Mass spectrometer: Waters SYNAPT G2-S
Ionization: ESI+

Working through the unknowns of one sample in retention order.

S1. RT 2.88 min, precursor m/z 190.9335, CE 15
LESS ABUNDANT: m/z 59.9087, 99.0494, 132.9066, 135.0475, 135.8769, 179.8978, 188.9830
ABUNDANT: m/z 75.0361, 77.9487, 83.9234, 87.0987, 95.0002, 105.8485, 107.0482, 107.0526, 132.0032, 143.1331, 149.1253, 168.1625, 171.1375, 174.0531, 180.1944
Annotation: Likely inorganic or metal-containing ion. This scan alone may not settle the call.

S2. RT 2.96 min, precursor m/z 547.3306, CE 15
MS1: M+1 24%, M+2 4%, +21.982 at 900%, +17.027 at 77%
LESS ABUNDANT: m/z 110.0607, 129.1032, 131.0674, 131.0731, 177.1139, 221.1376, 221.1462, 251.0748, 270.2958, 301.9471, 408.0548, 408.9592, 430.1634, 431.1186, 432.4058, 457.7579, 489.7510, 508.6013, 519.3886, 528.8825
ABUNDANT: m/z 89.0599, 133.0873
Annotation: Unknown.

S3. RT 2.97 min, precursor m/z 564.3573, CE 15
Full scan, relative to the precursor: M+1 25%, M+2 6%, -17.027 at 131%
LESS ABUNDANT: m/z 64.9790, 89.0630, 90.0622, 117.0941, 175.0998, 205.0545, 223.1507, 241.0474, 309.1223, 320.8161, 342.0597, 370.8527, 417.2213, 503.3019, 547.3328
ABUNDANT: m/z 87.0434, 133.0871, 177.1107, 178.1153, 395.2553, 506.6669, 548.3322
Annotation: Assigned ions: 548.3322 C23H50NO13+, 547.3328 C24H51O13+, 223.1507 C17H19+, 133.0871 C6H13O3+, 87.0434 C4H7O2+. Best ion formula, uncertain: C24H54NO13+.

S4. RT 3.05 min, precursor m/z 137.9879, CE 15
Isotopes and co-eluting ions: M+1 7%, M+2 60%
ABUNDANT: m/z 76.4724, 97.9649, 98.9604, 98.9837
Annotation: Likely inorganic or metal-containing ion. This scan alone may not settle the call.

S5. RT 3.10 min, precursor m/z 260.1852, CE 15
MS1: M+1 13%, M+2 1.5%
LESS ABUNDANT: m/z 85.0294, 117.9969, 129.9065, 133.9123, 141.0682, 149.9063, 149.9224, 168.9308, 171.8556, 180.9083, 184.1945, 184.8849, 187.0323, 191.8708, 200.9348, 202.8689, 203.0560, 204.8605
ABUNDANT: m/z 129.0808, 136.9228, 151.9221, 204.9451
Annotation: Best ion formula, uncertain: C13H26NO4+. Much of the strong signal is not assigned to this ion.

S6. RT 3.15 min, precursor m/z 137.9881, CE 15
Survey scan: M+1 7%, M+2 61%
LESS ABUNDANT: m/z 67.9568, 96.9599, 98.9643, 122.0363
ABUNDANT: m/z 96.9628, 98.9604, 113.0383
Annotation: Likely inorganic or metal-containing ion. This scan alone may not settle the call.

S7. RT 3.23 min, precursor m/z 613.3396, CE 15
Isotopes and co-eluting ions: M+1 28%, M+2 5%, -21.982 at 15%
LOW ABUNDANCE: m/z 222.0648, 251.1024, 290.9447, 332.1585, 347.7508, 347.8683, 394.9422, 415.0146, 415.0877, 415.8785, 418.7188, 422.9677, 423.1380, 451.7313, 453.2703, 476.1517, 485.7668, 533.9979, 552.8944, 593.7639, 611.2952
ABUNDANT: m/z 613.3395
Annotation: Best ion formula, uncertain: C26H54NaO14+. This ion alone may not settle the call.

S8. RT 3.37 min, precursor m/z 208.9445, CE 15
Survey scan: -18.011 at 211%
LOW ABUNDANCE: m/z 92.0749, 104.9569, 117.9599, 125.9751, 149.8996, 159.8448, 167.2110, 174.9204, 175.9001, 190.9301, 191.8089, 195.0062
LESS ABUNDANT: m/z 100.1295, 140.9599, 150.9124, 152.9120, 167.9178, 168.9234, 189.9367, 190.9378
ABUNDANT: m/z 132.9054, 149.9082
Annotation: Likely inorganic or metal-containing ion. This scan alone may not settle the call.

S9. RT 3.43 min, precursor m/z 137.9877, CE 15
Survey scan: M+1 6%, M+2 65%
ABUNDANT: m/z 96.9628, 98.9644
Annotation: Likely inorganic or metal-containing ion. This scan alone may not settle the call.

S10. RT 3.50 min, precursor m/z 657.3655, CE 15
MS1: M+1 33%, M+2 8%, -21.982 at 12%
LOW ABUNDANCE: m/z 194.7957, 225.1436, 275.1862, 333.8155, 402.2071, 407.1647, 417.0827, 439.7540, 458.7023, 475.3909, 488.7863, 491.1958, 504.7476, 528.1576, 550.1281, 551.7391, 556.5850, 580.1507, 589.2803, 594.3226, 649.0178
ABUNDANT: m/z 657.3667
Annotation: Best ion formula, uncertain: C28H58NaO15+. This ion alone may not settle the call.

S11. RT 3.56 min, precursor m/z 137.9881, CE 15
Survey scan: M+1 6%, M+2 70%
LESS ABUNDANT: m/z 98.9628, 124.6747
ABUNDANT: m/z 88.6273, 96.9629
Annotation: Likely inorganic or metal-containing ion. This scan alone may not settle the call.

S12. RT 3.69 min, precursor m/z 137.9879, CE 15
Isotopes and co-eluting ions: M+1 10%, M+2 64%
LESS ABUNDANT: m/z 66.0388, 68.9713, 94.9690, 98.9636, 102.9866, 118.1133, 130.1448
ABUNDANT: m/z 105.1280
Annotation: Likely inorganic or metal-containing ion. This scan alone may not settle the call.

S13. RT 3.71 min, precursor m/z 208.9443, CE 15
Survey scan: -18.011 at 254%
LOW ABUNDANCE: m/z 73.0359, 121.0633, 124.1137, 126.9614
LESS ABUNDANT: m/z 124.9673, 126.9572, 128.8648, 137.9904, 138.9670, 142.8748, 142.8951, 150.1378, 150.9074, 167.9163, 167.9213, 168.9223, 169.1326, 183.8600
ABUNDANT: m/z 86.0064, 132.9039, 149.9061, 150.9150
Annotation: Likely inorganic or metal-containing ion. This scan alone may not settle the call.

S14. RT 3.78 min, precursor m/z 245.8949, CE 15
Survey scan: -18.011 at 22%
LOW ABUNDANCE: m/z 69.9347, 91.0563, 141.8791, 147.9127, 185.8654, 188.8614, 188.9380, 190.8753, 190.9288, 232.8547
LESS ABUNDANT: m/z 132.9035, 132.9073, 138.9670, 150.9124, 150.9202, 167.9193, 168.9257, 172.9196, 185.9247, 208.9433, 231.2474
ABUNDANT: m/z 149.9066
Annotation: Likely inorganic or metal-containing ion.

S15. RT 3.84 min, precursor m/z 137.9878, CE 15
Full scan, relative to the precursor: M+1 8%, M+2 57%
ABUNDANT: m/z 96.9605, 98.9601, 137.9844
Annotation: Likely inorganic or metal-containing ion. This scan alone may not settle the call.

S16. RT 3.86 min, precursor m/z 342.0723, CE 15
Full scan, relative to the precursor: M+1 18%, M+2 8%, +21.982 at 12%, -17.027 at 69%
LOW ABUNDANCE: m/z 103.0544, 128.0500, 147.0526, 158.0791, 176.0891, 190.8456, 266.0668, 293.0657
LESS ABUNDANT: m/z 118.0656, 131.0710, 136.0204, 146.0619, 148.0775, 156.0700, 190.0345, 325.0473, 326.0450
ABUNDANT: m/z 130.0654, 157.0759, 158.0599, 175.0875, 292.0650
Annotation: Fragment formulas: 175.0875 C10H11N2O+, 158.0599 C10H8NO+, 157.0759 C10H9N2+, 146.0619 C9H8NO+, 130.0654 C9H8N+, 118.0656 C8H8N+. Ion C17H16N3OS2+, likely [M+H]+ of C17H15N3OS2; structure open. Likely class: Benzothiazoles.

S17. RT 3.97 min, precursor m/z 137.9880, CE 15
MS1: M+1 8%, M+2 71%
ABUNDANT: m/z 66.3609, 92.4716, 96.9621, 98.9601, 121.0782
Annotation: Likely inorganic or metal-containing ion.

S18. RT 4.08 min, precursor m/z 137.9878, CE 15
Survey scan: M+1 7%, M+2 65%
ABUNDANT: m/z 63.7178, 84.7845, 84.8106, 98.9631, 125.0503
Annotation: Likely inorganic or metal-containing ion. This scan alone may not settle the call.

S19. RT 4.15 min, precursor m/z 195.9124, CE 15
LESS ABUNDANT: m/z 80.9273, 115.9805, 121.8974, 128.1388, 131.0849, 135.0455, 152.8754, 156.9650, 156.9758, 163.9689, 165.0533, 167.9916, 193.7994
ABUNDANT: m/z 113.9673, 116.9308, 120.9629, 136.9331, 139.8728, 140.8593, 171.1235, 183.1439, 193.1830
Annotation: Likely inorganic or metal-containing ion. This scan alone may not settle the call.

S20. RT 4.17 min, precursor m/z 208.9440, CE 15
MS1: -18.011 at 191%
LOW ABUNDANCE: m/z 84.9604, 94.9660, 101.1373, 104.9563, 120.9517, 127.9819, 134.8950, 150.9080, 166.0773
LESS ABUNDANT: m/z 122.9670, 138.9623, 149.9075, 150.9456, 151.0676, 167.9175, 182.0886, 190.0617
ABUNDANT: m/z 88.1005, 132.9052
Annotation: Likely inorganic or metal-containing ion. This scan alone may not settle the call.

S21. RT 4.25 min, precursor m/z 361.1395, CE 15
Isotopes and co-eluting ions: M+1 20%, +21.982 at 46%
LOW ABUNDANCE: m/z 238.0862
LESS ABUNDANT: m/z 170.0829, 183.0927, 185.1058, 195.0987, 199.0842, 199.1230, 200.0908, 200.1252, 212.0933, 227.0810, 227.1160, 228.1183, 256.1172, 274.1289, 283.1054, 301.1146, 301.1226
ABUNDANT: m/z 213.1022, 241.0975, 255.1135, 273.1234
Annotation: Assigned ions: 273.1234 C15H17N2O3+, 255.1135 C15H15N2O2+, 241.0975 C14H13N2O2+, 213.1022 C13H13N2O+, 212.0933 C10H14NO4+, 199.1230 C13H15N2+. Best ion formula, uncertain: C18H21N2O6+.

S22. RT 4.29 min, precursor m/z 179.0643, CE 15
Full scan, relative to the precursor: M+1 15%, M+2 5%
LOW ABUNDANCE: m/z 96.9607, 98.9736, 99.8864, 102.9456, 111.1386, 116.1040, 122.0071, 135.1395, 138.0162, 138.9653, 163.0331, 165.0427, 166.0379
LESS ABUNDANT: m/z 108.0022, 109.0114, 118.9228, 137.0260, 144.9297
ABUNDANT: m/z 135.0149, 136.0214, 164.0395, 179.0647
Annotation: Ion C9H11N2S+, likely [M+H]+ of C9H10N2S; structure open. This scan alone may not settle the call.
Possible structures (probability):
N,N-dimethyl-1,3-benzothiazol-2-amine, CN(C)c1nc2ccccc2s1 as [M+H]+: 0.17
N,N-dimethyl-1,3-benzothiazol-1-ium-1-amine, CN(C)[s+]1cnc2ccccc21 as [M]+: 0.05
none of these: 0.78
